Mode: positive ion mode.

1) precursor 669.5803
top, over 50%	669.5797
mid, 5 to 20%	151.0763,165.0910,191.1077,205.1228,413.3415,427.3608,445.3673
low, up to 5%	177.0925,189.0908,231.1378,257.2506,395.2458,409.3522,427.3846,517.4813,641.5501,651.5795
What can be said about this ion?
Precursor loses C2H4 to 641.5501. No formula scored well. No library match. RT = 703 s

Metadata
Source given for the study: Homo sapiens/Rattus norvegicus
Method: QTOF positive mode
Dataset: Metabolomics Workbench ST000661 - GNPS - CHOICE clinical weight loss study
